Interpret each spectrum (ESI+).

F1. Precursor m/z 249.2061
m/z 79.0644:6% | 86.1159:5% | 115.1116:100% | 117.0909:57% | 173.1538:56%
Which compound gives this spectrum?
Likely formula C13H28O4 ([M+H]+, ion C13H29O4+). Likely class: Organooxygen compounds. Eluted at 3.9 min.
Structure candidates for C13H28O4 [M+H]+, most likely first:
Tri(propylene glycol) butyl ether, CCCCOCC(C)OCC(C)OCC(C)O: 0.23
1-[1-(2-butoxypropoxy)propan-2-yloxy]propan-2-ol, CCCCOC(C)COCC(C)OCC(C)O: 0.11
3-[1-[3-(2-methylpropoxy)propoxy]propan-2-yloxy]propan-1-ol, CC(C)COCCCOCC(C)OCCCO: 0.05
2-[2-(2-butoxypropoxy)propoxy]propan-1-ol, CCCCOC(C)COC(C)COC(C)CO: 0.04
not listed: 0.57
Assigned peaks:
115.1116: C7H15O+ (loss of C6H14O3)
117.0909: C6H13O2+ (loss of C7H16O2)
173.1538: C10H21O2+ (loss of C3H8O2)

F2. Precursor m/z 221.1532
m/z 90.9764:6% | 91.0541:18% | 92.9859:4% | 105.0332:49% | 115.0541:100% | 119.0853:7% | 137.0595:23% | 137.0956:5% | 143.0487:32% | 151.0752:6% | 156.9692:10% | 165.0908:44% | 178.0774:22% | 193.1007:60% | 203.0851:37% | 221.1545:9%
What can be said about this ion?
Likely formula C14H20O2 ([M+H]+, ion C14H21O2+). Eluted at 5.1 min.
Assigned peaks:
91.0541: C7H7+ (loss of C7H14O2)
105.0332: C7H5O+ (loss of C7H16O)
115.0541: C9H7+ (loss of C5H14O2)
119.0853: C9H11+ (loss of C5H10O2)
137.0595: C8H9O2+ (loss of C6H12)
137.0956: C9H13O+ (loss of C5H8O)
151.0752: C9H11O2+ (loss of C5H10)
165.0908: C10H13O2+ (loss of C4H8)
221.1545: C14H21O2+ (precursor)

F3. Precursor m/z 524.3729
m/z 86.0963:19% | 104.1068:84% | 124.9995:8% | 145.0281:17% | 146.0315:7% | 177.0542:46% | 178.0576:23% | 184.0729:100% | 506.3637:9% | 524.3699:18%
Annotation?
Tentative composition C26H55NO7P+. This scan alone may not settle the call. Eluted at 5.4 min.
Assigned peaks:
86.0963: C5H12N+
104.1068: C5H14NO+
124.9995: C2H6O4P+
145.0281: C9H5O2+
177.0542: C10H9O3+
184.0729: C5H15NO4P+
524.3699: C26H55NO7P+ (precursor)

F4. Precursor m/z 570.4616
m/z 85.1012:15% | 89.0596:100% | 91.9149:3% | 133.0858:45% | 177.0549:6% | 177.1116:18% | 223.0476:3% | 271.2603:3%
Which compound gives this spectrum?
Fragments with one fitting formula: 133.0858 C6H13O3+, 89.0596 C4H9O2+, 85.1012 C6H13+. Eluted at 5.6 min.

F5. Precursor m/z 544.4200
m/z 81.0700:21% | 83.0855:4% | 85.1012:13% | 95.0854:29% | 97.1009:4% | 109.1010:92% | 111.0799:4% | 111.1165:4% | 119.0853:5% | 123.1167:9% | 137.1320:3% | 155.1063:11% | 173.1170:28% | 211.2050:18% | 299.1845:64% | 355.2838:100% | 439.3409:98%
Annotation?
Tentative composition C30H58NO7+. Eluted at 6.0 min.
Assigned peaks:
81.0700: C6H9+
83.0855: C6H11+
85.1012: C6H13+
95.0854: C7H11+
97.1009: C7H13+
109.1010: C8H13+
111.0799: C7H11O+
119.0853: C9H11+
123.1167: C9H15+
155.1063: C9H15O2+
173.1170: C9H17O3+
211.2050: C14H27O+
299.1845: C16H27O5+
355.2838: C21H39O4+ (loss of C9H19NO3)
439.3409: C26H47O5+ (loss of C4H11NO2)

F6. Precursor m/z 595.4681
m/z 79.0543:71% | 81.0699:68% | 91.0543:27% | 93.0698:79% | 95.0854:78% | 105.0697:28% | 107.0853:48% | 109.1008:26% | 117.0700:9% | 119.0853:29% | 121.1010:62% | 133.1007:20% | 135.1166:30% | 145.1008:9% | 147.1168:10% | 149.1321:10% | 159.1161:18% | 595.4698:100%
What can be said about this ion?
Tentative composition C39H63O4+. Eluted at 6.1 min.
Assigned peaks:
79.0543: C6H7+
81.0699: C6H9+
91.0543: C7H7+
93.0698: C7H9+
95.0854: C7H11+
105.0697: C8H9+
107.0853: C8H11+
109.1008: C8H13+
117.0700: C9H9+
119.0853: C9H11+
121.1010: C9H13+
133.1007: C10H13+
135.1166: C10H15+
145.1008: C11H13+
147.1168: C11H15+
149.1321: C11H17+
159.1161: C12H15+
595.4698: C39H63O4+ (precursor)

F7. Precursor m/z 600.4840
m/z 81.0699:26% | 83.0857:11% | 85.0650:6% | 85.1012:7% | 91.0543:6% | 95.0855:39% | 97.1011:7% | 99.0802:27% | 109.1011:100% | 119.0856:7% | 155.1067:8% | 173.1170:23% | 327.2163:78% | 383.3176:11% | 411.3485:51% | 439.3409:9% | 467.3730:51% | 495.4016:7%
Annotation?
Tentative composition C34H66NO7+. Eluted at 6.5 min.
Assigned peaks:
81.0699: C6H9+
83.0857: C6H11+
85.0650: C5H9O+
85.1012: C6H13+
91.0543: C7H7+
95.0855: C7H11+
97.1011: C7H13+
99.0802: C6H11O+
109.1011: C8H13+
119.0856: C9H11+
155.1067: C9H15O2+
173.1170: C9H17O3+
327.2163: C18H31O5+
439.3409: C26H47O5+ (loss of C8H19NO2)
467.3730: C28H51O5+ (loss of C6H15NO2)
495.4016: C30H55O5+ (loss of C4H11NO2)

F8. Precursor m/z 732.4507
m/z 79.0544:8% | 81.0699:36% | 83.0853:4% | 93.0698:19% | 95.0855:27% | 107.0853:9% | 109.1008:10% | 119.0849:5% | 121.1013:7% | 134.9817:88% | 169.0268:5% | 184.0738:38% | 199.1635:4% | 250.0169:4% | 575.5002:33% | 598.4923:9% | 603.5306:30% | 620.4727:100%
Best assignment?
Fragments with one fitting formula: 121.1013 C9H13+, 109.1008 C8H13+, 107.0853 C8H11+, 95.0855 C7H11+, 93.0698 C7H9+, 81.0699 C6H9+, 79.0544 C6H7+. Eluted at 7.7 min.

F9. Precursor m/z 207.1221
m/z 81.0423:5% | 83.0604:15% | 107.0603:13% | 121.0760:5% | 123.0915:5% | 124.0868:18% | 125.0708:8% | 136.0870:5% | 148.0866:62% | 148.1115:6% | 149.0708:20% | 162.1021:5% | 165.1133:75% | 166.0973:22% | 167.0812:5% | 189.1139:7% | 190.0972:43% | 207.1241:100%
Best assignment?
Fragments with one fitting formula: 166.0973 C8H12N3O+, 165.1133 C8H13N4+, 162.1021 C9H12N3+, 148.0866 C8H10N3+, 125.0708 C6H9N2O+, 124.0868 C6H10N3+, 123.0915 C7H11N2+, 121.0760 C7H9N2+, 107.0603 C6H7N2+, 83.0604 C4H7N2+. Eluted at 7.7 min.

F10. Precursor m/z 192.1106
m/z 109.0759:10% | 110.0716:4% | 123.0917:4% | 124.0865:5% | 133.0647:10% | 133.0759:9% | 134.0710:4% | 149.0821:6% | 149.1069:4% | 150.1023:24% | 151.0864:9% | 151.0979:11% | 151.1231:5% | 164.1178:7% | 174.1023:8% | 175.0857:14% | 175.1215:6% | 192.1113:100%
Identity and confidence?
Fragments with one fitting formula: 151.0979 C7H11N4+, 150.1023 C8H12N3+, 149.0821 C7H9N4+, 124.0865 C6H10N3+, 123.0917 C7H11N2+, 109.0759 C6H9N2+. Eluted at 7.7 min.

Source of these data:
Source: Cucumis melo and Bacillus subtilis
Instrument: Q Exactive
Preparation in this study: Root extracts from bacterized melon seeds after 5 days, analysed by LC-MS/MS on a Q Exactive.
Study design: Melon (Cucumis melo) seeds were inoculated with Bacillus and Pseudomonas strains and the roots sampled after 5 days to study promotion of seed germination. Wild-type, biosynthetic and biofilm mutant strains and a triple mutant were compared with uninoculated controls along root positions.
Sample metadata: material: seed root; setting: root position: extremo; time: 5 days; strain: FZB42; genotype: fen knockout
Project: Bacterized roots 3
Keywords: bacterial interactions
